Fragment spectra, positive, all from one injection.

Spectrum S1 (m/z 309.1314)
strong (>30%): 309.131 [precursor] 251.089 [C11H16NaO5+ loss of C3H6O]
medium (5-30%): 291.159 291.124 251.126 [C12H20NaO4+ loss of C2H2O2] 203.106 [C13H15O2+] 109.065 [C7H9O+] 99.044 [C5H7O2+]
weak (<5%): 149.096 [C10H13O+] 123.080
Assignment: C14H22NaO6+; most likely C14H22O6 as [M+Na]+. No structure assigned. tR 307 s.

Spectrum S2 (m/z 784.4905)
strong (>30%): 133.086 89.060 [C4H9O2+ (*CCOCCO)]
medium (5-30%): 177.113 [C8H17O4+ (*CCOCCOCCOCCO)] 175.097 [C8H15O4+] 87.044 [C4H7O2+]
weak (<5%): 769.868 738.283 221.138 131.071 [C6H11O3+] 117.091
Assignment: [M+NH4]+ of C34H70O18, probably HO-PEG17-OH, OCCOCCOCCOCCOCCOCCOCCOCCOCCOCCOCCOCCOCCOCCOCCOCCOCCO. Likely class: Organooxygen compounds. tR 309 s.
Structure candidates for C34H70O18 [M+NH4]+, most likely first: 87% HO-PEG17-OH, OCCOCCOCCOCCOCCOCCOCCOCCOCCOCCOCCOCCOCCOCCOCCOCCOCCO; 13% not listed

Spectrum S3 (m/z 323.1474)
strong (>30%): 323.147 [precursor]
medium (5-30%): 305.139 259.134 123.042 [C5H8NaO2+] 109.065 [C7H9O+]
weak (<5%): 265.106 [C12H18NaO5+ loss of C3H6O] 217.122 [C14H17O2+] 123.080 119.086 [C9H11+] 99.044 [C5H7O2+]
Assignment: C15H24NaO6+; most likely C15H24O6 as [M+Na]+. No structure assigned. A better scan would help confirm this. tR 314 s.

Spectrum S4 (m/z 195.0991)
strong (>30%): 195.100 [precursor]
medium (5-30%): 177.091 153.091 [C9H13O2+ loss of H3NaO] 149.096 137.096 [C9H13O+ loss of H3NaO2] 135.080 [C9H11O+ loss of H5NaO2] 133.101 121.101 107.086 [C8H11+ loss of CH5NaO3] 93.070 [C7H9+]
Assignment: Tentative composition C9H16NaO3+. tR 316 s.

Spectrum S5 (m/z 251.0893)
strong (>30%): 251.089 [precursor]
medium (5-30%): 233.115 205.120 163.109 [C9H16NaO+ loss of C2O4]
weak (<5%): 233.152 191.068 [C9H12NaO3+ loss of C2H4O2] 189.125 169.122 117.091 [C6H13O2+] 111.005 [C3H4NaO3+]
Assignment: C11H16NaO5+; most likely C11H16O5 as [M+Na]+. No structure assigned. tR 317 s.

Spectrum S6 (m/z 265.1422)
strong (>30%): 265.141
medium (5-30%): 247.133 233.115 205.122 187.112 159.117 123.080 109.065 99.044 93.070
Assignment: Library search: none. No confident formula. Mass differences fit CH4O to 233.115. Fragments with one fitting formula: 159.117 C12H15+, 109.065 C7H9O+, 99.044 C5H7O2+, 93.070 C7H9+. tR 324 s.

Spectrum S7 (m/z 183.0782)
strong (>30%): 127.015 [C2H8O4P+ loss of C4H8] 123.080 98.984 [H4O4P+ loss of C6H12]
medium (5-30%): 165.091 165.055 155.047 [C4H12O4P+ loss of C2H4] 137.096 95.086
weak (<5%): 125.060 119.085
Assignment: [M+H]+ of C6H15O4P; a weak lead is Triethyl phosphate, CCOP(=O)(OCC)OCC or something close to it. A better scan would help confirm this. tR 324 s.
Structure candidates for C6H15O4P [M+H]+, most likely first: 45% Triethyl phosphate, CCOP(=O)(OCC)OCC; 55% not listed

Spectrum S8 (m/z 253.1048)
strong (>30%): 253.105 [precursor]
medium (5-30%): 235.133 195.102 [C11H15O3+ loss of H3NaO2] 123.080 113.060 [C6H9O2+]
weak (<5%): 221.079 [C10H14NaO4+ loss of CH4O] 193.122 175.112 153.091 [C9H13O2+] 111.044 [C6H7O2+]
Assignment: Tentative composition C11H18NaO5+. tR 325 s.

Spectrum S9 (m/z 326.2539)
strong (>30%): 309.227 [C15H33O6+ loss of NH3] 117.091 [C6H13O2+]
medium (5-30%): 193.143 [C9H21O4+] 175.133 [C9H19O3+] 115.075 [C6H11O2+]
weak (<5%): 309.133 251.185 233.175 [C12H25O4+ loss of C3H11NO2] 101.096 99.080 [C6H11O+]
Assignment: [M+NH4]+ of C15H32O6; a weak lead is PPG (5), CC(O)COC(C)COC(C)COC(C)COC(C)CO or something close to it. Likely class: Organooxygen compounds. tR 327 s.
Structure candidates for C15H32O6 [M+NH4]+, most likely first: 33% PPG (5), CC(O)COC(C)COC(C)COC(C)COC(C)CO; 22% OCCCOCCCOCCCOCCCOCCCO; 6% CC(O)COCC(C)OCC(C)OCC(C)OCC(C)O (in silico); 4% CC(O)COC(C)COCC(C)OCC(C)OCC(C)O; 3% CC(O)COCC(C)OC(C)COCC(C)OC(C)CO; 32% not listed

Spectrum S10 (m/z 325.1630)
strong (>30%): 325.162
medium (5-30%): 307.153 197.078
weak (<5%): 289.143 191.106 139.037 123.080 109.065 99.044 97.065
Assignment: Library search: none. No confident formula. Mass differences fit H2O to 307.153. Fragments with one fitting formula: 109.065 C7H9O+, 99.044 C5H7O2+, 97.065 C6H9O+. tR 327 s.

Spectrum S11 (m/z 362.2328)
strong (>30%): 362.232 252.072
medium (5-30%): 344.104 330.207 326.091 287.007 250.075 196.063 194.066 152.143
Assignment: Tentative composition C21H32NO4+. tR 328 s.

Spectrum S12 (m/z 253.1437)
strong (>30%): 253.142 [precursor] 221.093 195.101 [C11H15O3+ loss of C3H6O] 175.112 [C12H15O+ loss of C2H6O3] 147.117 [C11H15+] 99.044 [C5H7O2+]
medium (5-30%): 235.133 [C14H19O3+ loss of H2O] 189.127 [C13H17O+ loss of CH2O2 + H2O] 153.091 [C9H13O2+] 123.080
Assignment: Composition C14H21O4+; not identified further. tR 329 s.

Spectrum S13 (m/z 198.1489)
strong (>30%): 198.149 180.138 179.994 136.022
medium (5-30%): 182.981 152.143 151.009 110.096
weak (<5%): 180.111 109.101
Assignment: Composition C11H20NO2+; not identified further. tR 333 s.

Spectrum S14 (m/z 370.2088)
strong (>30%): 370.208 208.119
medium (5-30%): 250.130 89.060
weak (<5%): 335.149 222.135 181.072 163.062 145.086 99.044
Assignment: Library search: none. No confident formula. Fragments with one fitting formula: 89.060 C4H9O2+. tR 335 s.

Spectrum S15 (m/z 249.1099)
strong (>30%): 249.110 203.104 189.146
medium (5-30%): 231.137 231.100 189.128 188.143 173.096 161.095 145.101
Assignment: Composition C12H18NaO4+; not identified further. A better scan would help confirm this. tR 337 s.

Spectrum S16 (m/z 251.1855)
strong (>30%): 89.060 [C4H9O2+]
medium (5-30%): 251.184 [precursor] 233.117 209.117 191.106 167.107 [C10H15O2+ loss of C2H12O3] 133.086 123.080 111.044 [C6H7O2+] 109.065 [C7H9O+]
Assignment: C12H27O5+; most likely C12H26O5 as [M+H]+. No structure assigned. Likely class: Organooxygen compounds. tR 339 s.
Structure candidates for C12H26O5 [M+H]+, most likely first: 38% Tetraethyleneglycol monobutyl ether, CCCCOCCOCCOCCOCCO; 62% not listed

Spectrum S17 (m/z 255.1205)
strong (>30%): 255.120 [precursor] 123.081
medium (5-30%): 220.105 195.102 [C11H15O3+ loss of H5NaO2] 177.091 [C11H13O2+ loss of H7NaO3] 153.091 [C9H13O2+] 139.075 [C8H11O2+] 109.065 [C7H9O+] 99.044 [C5H7O2+] 97.065 [C6H9O+]
Assignment: Tentative composition C11H20NaO5+. This ion alone may not settle the call. tR 340 s.

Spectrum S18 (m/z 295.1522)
strong (>30%): 295.151 [precursor] 211.133 [C12H19O3+ loss of C2H5NaO2] 193.122 [C12H17O2+] 153.091 [C9H13O2+] 135.080 [C9H11O+] 123.042 [C5H8NaO2+] 109.065 [C7H9O+] 99.044 [C5H7O2+]
medium (5-30%): 181.084 [C8H14NaO3+] 95.086 [C7H11+]
Assignment: Tentative composition C14H24NaO5+. A better scan would help confirm this. tR 342 s.

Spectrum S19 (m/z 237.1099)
strong (>30%): 237.110 [precursor]
medium (5-30%): 219.137 191.106 179.107 [C11H15O2+ loss of H3NaO2] 177.090 159.117 149.096 [C10H13O+ loss of CH5NaO3] 137.096 [C9H13O+] 123.080 109.065 [C7H9O+]
Assignment: Tentative composition C11H18NaO4+. tR 343 s.

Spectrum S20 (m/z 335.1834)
strong (>30%): 335.183 [precursor]
medium (5-30%): 251.125 [C12H20NaO4+ loss of C5H8O]
weak (<5%): 317.174 317.139 289.144 271.133 125.096 [C8H13O+] 123.080 109.065 [C7H9O+] 99.044 [C5H7O2+]
Assignment: Tentative composition C17H28NaO5+. This spectrum alone may not be enough to confirm it. tR 344 s.

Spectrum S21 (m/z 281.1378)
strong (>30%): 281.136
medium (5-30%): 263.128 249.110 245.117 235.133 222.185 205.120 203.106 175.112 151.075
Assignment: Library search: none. No confident formula. Mass differences fit H2O to 263.128, 2 H2O to 245.117, CH2O2 to 235.133. Fragments with one fitting formula: 151.075 C9H11O2+. tR 344 s.

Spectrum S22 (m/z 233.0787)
strong (>30%): 233.078 [precursor]
medium (5-30%): 151.075 [C9H11O2+ loss of C2H3NaO2] 123.080
weak (<5%): 183.101 173.096 133.065 [C9H9O+] 111.044 [C6H7O2+] 105.070 [C8H9+] 95.086 [C7H11+] 81.070
Assignment: Tentative composition C11H14NaO4+. tR 345 s.

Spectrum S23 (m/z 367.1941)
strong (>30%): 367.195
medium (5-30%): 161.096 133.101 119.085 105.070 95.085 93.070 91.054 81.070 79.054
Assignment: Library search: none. No confident formula. Fragments with one fitting formula: 119.085 C9H11+, 105.070 C8H9+, 95.085 C7H11+, 93.070 C7H9+, 91.054 C7H7+, 81.070 C6H9+, 79.054 C6H7+. Commonly read as 91.054 (benzyl or tropylium), though other structures fit. tR 353 s.

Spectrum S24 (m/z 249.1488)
strong (>30%): 249.148 [precursor] 231.137 [C15H19O2+ loss of H2O] 189.127 [C13H17O+ loss of C2H4O2] 173.096 [C12H13O+ loss of C3H8O2] 121.065 [C8H9O+]
medium (5-30%): 203.143 [C14H19O+ loss of CH2O2] 191.107 [C12H15O2+ loss of C3H6O] 161.096 [C11H13O+ loss of C4H8O2] 109.065 [C7H9O+] 93.070 [C7H9+]
Assignment: Composition C15H21O3+; not identified further. A better scan would help confirm this. tR 355 s.

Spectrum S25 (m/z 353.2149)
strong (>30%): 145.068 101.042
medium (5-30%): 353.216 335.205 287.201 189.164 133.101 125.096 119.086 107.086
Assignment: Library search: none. Candidate ion formulas, none certain: C20H33O3S+ 0.75. Assuming C20H33O3S+: assigned ions: 335.205 C20H31O2S+, 287.201 C19H27O2+, 189.164 C14H21+, 145.068 C7H13OS+, 125.096 C8H13O+, 119.086 C9H11+, 107.086 C8H11+, 101.042 C5H9S+. Mass differences fit H2O to 335.205. tR 356 s.

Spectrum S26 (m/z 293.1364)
strong (>30%): 293.136 [precursor]
medium (5-30%): 235.094 [C11H16NaO4+ loss of C3H6O] 125.096 [C8H13O+] 101.060 [C5H9O2+] 99.044 [C5H7O2+]
weak (<5%): 275.164 275.128 233.116 [C12H18NaO3+ loss of C2H4O2] 123.080 109.065 [C7H9O+]
Assignment: Tentative composition C14H22NaO5+. tR 361 s.

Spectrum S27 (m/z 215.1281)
strong (>30%): 215.128 [precursor] 179.037 171.117 151.112 [C10H15O+ loss of CH2O2 + H2O] 133.101
medium (5-30%): 161.096 [C11H13O+ loss of 3 H2O] 137.096 [C9H13O+ loss of C2H6O3] 109.101 [C8H13+] 95.086 [C7H11+] 91.054 [C7H7+]
Assignment: A weak lead: FA 11:2;O2, C11H18O4, [M+H]+. tR 361 s.

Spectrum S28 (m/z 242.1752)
strong (>30%): 242.174 [precursor]
medium (5-30%): 140.143 [C9H18N+] 138.128 [C9H16N+] 124.120 123.117 [C9H15+] 95.086 [C7H11+] 84.081 [C5H10N+] 82.073 81.070 [C6H9+]
weak (<5%): 164.105
Assignment: C13H24NO3+; most likely C13H23NO3 as [M+H]+. No structure assigned. tR 369 s.
Structure candidates for C13H23NO3 [M+H]+, most likely first: 10% CC1(C)CC(OC(=O)C2CC2)CC(C)(C)N1O; 5% C=C(C)C(=O)OC1CC(C)(C)N(O)C(C)(C)C1; 85% not listed

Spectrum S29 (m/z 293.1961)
strong (>30%): 101.060 [C5H9O2+]
medium (5-30%): 233.116 123.080 123.042 99.044 [C5H7O2+]
weak (<5%): 275.164 275.128 133.101 125.096 [C8H13O+] 109.065 [C7H9O+]
Assignment: C14H29O6+; most likely C14H28O6 as [M+H]+. No structure assigned. tR 376 s.

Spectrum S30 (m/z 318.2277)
strong (>30%): 251.164 [C15H23O3+ loss of CH9NO2] 233.153 [C15H21O2+ loss of CH11NO3] 97.065 [C6H9O+]
medium (5-30%): 223.133 [C13H19O3+ loss of C3H13NO2] 195.138 175.112 169.122 [C10H17O2+] 151.112 [C10H15O+] 125.096 [C8H13O+] 123.080
Assignment: C16H32NO5+; most likely C16H28O5 as [M+NH4]+. No structure assigned. tR 381 s.

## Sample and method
Source given for the study: environmental samples
MS platform: Q Exactive
Preparation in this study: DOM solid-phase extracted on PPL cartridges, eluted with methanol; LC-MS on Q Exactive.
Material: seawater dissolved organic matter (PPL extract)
Extract: PPL solid-phase extraction, methanol
Setting: water depth 18 m
Title: DOM - Patagonia Fjord
Tags: DOM, non-targted metabolomics, Sea water, Patagonia
